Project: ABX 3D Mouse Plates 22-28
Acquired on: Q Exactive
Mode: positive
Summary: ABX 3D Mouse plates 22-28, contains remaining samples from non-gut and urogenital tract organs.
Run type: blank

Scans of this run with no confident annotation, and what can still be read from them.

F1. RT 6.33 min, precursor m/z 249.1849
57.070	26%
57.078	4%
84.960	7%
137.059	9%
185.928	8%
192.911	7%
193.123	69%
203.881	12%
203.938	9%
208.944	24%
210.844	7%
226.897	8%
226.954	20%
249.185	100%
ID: [M+H]+ of C16H24O2, probably 3',5'-Bis(tert-butyl)-4'-hydroxyacetophenone, CC(=O)c1cc(C(C)(C)C)c(O)c(C(C)(C)C)c1.
Possible structures for C16H24O2 [M+H]+ (probability): 71% 3',5'-Bis(tert-butyl)-4'-hydroxyacetophenone, CC(=O)c1cc(C(C)(C)C)c(O)c(C(C)(C)C)c1; 29% something else
Assigned peaks: 249.185 = C16H25O2+ precursor; 193.123 = C12H17O2+ (loss of C4H8); 137.059 = C8H9O2+; 57.070 = C4H9+

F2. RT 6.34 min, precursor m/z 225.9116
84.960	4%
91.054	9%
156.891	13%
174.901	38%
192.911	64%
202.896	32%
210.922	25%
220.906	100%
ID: Likely inorganic or metal-containing ion.

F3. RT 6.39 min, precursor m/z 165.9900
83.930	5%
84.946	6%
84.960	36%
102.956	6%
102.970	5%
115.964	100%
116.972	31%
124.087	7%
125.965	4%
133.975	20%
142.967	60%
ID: Likely inorganic or metal-containing ion.

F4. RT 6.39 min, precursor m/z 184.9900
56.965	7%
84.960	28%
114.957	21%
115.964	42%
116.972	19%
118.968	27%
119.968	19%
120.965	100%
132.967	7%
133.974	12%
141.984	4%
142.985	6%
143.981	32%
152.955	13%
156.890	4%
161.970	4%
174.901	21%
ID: Likely inorganic or metal-containing ion.

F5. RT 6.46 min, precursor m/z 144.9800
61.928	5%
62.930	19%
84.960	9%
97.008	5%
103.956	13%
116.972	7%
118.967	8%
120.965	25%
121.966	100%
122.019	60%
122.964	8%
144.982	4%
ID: Likely inorganic or metal-containing ion.

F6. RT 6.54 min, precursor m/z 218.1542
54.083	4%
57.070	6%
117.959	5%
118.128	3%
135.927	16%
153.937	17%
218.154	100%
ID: Tentative composition C14H20NO+.

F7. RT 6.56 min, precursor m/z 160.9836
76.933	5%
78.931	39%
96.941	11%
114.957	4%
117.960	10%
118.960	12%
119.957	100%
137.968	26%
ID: Likely inorganic or metal-containing ion.

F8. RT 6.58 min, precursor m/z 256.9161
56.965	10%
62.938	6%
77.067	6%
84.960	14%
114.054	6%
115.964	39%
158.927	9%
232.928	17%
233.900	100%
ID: Likely inorganic or metal-containing ion.

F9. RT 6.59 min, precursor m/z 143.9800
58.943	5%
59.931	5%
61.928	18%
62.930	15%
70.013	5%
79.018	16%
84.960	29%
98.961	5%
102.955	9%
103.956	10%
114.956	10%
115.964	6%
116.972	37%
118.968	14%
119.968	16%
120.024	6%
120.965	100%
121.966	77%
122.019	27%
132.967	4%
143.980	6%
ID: Likely inorganic or metal-containing ion.

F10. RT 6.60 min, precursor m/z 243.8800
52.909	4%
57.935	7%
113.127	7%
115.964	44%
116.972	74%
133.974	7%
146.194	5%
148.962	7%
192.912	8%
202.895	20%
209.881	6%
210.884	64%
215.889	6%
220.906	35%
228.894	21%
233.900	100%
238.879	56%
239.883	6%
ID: Likely inorganic or metal-containing ion.

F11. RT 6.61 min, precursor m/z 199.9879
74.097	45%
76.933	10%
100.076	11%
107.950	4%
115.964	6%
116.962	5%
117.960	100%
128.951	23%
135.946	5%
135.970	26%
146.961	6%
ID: Likely inorganic or metal-containing ion.

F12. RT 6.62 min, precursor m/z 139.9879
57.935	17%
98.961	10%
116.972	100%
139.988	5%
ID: Likely inorganic or metal-containing ion. This scan alone may not settle the call.

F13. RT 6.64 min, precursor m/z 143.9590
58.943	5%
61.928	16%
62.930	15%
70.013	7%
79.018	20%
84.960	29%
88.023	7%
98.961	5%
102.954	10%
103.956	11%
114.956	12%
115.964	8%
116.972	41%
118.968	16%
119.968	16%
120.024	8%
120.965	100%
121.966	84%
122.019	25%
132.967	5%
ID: Likely inorganic or metal-containing ion.

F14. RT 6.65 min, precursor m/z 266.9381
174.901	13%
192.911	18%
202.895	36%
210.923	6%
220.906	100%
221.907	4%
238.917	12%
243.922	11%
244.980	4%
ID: Likely inorganic or metal-containing ion.

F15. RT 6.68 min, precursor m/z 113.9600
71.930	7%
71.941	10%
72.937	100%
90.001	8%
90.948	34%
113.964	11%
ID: Likely inorganic or metal-containing ion.
